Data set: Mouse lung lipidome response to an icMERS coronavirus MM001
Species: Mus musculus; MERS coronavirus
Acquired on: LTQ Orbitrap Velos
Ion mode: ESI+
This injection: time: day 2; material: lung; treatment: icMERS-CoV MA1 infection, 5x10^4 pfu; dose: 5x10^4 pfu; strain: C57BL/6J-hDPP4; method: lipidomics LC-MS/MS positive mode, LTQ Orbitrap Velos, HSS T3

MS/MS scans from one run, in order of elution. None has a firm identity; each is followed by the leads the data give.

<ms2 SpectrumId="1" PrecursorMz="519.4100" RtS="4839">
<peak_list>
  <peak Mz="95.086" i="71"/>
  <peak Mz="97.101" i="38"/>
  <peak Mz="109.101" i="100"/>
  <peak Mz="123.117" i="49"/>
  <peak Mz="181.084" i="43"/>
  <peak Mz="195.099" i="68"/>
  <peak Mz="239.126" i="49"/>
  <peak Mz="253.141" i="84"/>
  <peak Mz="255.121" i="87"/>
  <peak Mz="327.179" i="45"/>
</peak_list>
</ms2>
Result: By mass alone: 109.101 C8H13+, 97.101 C7H13+, 95.086 C7H11+.

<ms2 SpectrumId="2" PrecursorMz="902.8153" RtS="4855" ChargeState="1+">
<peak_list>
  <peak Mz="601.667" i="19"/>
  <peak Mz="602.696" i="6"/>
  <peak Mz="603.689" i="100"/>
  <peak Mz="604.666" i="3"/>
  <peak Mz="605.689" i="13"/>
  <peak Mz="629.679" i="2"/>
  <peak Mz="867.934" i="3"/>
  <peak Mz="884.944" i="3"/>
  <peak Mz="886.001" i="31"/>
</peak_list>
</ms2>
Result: Ion formula probably C57H108NO6+.

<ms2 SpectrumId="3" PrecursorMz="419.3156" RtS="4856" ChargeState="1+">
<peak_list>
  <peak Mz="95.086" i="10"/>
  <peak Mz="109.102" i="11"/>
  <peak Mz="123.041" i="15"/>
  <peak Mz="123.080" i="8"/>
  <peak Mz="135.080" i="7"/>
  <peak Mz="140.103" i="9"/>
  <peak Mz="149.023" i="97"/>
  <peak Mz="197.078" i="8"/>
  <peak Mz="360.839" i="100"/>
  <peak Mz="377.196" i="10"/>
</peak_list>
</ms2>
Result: Ion C26H43O4+, likely [M+H]+ of C26H42O4; structure open.

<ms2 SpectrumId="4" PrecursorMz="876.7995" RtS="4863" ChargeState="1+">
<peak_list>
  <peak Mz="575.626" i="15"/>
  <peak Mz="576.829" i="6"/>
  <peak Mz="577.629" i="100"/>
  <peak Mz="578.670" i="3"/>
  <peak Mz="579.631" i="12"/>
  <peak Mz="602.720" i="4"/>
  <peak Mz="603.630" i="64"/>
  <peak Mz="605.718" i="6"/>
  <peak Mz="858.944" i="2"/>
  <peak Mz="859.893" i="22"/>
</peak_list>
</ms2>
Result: Ion formula probably C55H106NO6+.
Peaks: 577.629 = C40H81O+

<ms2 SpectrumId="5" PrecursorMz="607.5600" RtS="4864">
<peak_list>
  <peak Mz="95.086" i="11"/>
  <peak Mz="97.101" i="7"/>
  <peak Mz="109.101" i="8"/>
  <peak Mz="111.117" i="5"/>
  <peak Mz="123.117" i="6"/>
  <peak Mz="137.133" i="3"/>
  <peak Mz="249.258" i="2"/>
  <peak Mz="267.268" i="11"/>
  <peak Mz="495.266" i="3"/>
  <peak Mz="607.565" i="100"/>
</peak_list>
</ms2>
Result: By mass alone: 137.133 C10H17+, 123.117 C9H15+, 111.117 C8H15+, 109.101 C8H13+, 97.101 C7H13+, 95.086 C7H11+. Formula candidates: C39H75O4+ 0.27.

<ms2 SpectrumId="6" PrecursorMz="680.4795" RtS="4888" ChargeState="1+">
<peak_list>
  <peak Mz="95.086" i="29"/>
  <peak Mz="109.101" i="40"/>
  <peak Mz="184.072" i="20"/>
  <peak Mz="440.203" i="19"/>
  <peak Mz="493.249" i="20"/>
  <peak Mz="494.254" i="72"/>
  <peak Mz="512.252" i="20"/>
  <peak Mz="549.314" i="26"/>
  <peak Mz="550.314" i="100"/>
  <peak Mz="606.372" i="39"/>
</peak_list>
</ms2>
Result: Ion formula probably C42H67NO4P+. This ion alone may not settle the call.

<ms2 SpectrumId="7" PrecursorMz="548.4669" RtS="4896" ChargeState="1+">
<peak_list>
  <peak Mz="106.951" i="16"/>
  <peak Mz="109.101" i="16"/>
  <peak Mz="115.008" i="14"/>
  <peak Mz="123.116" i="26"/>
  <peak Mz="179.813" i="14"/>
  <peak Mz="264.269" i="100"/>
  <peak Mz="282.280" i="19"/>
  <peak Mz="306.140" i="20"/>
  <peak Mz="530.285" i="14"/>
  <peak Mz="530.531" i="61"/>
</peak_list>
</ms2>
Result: Ion formula probably C34H62NO4+.
Peaks: 282.280 = C18H36NO+; 264.269 = C18H34N+; 123.116 = C9H15+; 109.101 = C8H13+

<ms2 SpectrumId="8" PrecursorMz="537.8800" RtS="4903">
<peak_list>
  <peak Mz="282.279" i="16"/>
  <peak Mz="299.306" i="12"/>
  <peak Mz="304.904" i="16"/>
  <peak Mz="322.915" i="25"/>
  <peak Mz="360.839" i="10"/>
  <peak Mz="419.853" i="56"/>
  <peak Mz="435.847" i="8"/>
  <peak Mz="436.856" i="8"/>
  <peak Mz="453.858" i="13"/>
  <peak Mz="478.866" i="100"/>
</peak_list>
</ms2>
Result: Likely inorganic or metal-containing ion.
